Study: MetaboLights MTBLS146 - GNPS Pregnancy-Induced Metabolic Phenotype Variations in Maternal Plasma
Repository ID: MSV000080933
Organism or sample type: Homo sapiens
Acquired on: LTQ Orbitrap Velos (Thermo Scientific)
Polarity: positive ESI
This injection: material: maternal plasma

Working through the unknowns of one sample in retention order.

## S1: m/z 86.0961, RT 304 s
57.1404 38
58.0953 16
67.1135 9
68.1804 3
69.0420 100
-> The ion is C5H12N+. A better scan would help confirm this. Some main peaks are unassigned, so the spectrum may be mixed.

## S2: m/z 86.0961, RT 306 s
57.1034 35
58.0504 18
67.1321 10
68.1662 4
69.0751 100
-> Ion formula probably C5H12N+. A better scan would help confirm this. Some main peaks are unassigned, so the spectrum may be mixed.

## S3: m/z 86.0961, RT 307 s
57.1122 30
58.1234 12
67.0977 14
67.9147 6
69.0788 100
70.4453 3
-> Ion formula probably C5H12N+. A better scan would help confirm this. Some main peaks are unassigned, so the spectrum may be mixed.

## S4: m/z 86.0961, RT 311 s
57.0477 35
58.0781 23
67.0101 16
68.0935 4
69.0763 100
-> Ion formula probably C5H12N+. A better scan would help confirm this. Some main peaks are unassigned, so the spectrum may be mixed.

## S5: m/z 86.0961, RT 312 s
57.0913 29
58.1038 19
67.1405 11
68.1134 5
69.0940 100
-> Ion formula probably C5H12N+. A better scan would help confirm this. Some main peaks are unassigned, so the spectrum may be mixed.

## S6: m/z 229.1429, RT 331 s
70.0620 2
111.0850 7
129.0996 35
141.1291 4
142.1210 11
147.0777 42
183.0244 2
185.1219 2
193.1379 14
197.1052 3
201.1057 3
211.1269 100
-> Ion formula probably C12H21O4+. A better scan would help confirm this. Some main peaks are unassigned, so the spectrum may be mixed.

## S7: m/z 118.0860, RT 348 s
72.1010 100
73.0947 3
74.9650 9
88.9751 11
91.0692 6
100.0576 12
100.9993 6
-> The ion is C5H12NO2+. Some main peaks are unassigned, so the spectrum may be mixed.

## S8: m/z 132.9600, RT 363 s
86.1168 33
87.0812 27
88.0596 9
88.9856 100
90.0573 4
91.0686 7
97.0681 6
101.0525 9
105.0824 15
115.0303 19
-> Likely inorganic or metal-containing ion. A better scan would help confirm this.

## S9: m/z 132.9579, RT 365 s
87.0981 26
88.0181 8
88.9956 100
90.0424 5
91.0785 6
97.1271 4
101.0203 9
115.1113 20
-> Likely inorganic or metal-containing ion. A better scan would help confirm this.

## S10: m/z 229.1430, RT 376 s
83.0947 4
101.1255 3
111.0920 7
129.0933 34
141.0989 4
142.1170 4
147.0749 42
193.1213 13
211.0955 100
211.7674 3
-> Ion formula probably C12H21O4+. A better scan would help confirm this. Some main peaks are unassigned, so the spectrum may be mixed.

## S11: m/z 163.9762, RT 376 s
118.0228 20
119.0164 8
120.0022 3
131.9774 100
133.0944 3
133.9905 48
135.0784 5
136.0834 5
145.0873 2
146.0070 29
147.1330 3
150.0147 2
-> Likely inorganic or metal-containing ion. A better scan would help confirm this.

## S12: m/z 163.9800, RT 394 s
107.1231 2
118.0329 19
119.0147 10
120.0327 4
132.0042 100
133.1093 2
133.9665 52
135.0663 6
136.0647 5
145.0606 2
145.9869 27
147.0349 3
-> Likely inorganic or metal-containing ion. A better scan would help confirm this.

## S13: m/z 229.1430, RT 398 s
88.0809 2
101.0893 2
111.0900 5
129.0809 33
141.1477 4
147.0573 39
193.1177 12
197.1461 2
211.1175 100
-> Ion formula probably C12H21O4+. A better scan would help confirm this. Some main peaks are unassigned, so the spectrum may be mixed.

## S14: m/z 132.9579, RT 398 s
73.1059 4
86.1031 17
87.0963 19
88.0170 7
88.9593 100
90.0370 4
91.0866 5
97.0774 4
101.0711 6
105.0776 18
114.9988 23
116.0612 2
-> Likely inorganic or metal-containing ion. A better scan would help confirm this.

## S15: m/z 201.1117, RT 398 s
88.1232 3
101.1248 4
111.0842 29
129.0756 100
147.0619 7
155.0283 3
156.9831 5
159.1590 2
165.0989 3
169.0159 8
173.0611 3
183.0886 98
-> Ion formula probably C10H17O4+. A better scan would help confirm this. Some main peaks are unassigned, so the spectrum may be mixed.

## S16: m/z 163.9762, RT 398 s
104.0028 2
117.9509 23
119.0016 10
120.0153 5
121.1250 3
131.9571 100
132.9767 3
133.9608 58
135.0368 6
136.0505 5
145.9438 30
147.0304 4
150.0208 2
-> Likely inorganic or metal-containing ion. A better scan would help confirm this.

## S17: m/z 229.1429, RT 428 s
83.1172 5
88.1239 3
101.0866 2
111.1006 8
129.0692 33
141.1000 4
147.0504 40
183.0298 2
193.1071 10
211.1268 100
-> Ion formula probably C12H21O4+. A better scan would help confirm this. Some main peaks are unassigned, so the spectrum may be mixed.

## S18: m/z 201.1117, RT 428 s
111.0800 29 C7H11O+
129.0758 100
147.0870 7
155.0163 4
156.9713 4
159.0883 2
165.0970 3
169.0117 6
173.1223 3
183.1020 100 C10H15O3+
-> Ion formula probably C10H17O4+. A better scan would help confirm this.

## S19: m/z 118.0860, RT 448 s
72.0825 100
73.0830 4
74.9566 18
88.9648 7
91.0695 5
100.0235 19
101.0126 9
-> Ion formula probably C5H12NO2+.
